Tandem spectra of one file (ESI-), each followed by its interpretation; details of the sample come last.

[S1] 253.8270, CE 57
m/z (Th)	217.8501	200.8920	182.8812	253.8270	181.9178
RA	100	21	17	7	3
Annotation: Likely inorganic or metal-containing ion. Retention time: 6.6 min.

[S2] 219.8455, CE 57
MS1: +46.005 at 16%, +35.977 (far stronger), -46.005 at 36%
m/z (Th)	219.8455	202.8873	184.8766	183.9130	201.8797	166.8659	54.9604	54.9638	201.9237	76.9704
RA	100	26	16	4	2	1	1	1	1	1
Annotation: Likely inorganic or metal-containing ion. Retention time: 6.6 min.

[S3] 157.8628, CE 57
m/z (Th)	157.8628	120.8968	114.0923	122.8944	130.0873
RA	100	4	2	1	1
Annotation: Likely inorganic or metal-containing ion. A better scan would help confirm this. Retention time: 6.6 min.

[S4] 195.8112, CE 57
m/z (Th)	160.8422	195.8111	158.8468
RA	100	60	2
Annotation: Likely inorganic or metal-containing ion. A better scan would help confirm this. Retention time: 6.7 min.

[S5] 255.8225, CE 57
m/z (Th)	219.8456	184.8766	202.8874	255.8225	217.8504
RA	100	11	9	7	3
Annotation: Likely inorganic or metal-containing ion. Retention time: 6.7 min.

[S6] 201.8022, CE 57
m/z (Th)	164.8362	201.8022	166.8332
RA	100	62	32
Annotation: Likely inorganic or metal-containing ion. Retention time: 6.7 min.

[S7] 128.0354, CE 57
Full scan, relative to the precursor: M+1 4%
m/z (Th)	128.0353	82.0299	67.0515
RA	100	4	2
ann	C5H6NO3- (precursor)	C4H4NO- loss of CH2O2	-
Annotation: Ion formula C5H6NO3-; adduct and structure open. Class: Carboxylic acids and derivatives. A better scan would help confirm this. Retention time: 6.7 min.

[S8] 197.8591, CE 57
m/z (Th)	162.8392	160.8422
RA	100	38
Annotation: Likely inorganic or metal-containing ion. The spectrum may be mixed. Retention time: 6.7 min.

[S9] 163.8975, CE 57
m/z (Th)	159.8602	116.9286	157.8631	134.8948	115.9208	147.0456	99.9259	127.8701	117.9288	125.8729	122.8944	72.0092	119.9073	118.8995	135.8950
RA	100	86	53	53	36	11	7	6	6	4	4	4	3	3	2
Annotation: Likely inorganic or metal-containing ion. Retention time: 6.7 min.

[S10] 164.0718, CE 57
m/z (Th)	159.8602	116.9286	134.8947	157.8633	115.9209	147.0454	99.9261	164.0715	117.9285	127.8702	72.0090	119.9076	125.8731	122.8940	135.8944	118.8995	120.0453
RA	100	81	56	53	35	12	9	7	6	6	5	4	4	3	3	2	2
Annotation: Ion formula C9H10NO2-; adduct and structure open. Much of the strong signal is not assigned to this ion. The spectrum may be mixed. Retention time: 6.7 min.

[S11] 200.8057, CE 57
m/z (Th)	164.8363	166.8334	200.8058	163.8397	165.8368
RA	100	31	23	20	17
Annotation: Likely inorganic or metal-containing ion. Retention time: 6.7 min.

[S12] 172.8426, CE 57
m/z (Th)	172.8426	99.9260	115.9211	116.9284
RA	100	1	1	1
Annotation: Likely inorganic or metal-containing ion. Retention time: 6.7 min.

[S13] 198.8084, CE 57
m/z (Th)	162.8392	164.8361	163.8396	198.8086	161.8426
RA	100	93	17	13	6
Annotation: Likely inorganic or metal-containing ion. Retention time: 6.7 min.

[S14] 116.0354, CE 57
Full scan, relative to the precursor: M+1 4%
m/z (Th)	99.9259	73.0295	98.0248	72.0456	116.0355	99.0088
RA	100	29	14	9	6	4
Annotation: Ion formula C4H6NO3-; adduct and structure open. Much of the strong signal is not assigned to this ion. Retention time: 6.7 min.

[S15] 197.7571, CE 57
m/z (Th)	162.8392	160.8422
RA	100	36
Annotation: Likely inorganic or metal-containing ion. The spectrum may be mixed. Retention time: 6.7 min.

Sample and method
Source given for the study: Eggerthella lenta
Acquired on: Thermo Q Exactive HF hybrid Orbitrap
Sample: sample: HR_2243_TP3i_1; strain: 2243; material: Bacterial culture supernatant
Data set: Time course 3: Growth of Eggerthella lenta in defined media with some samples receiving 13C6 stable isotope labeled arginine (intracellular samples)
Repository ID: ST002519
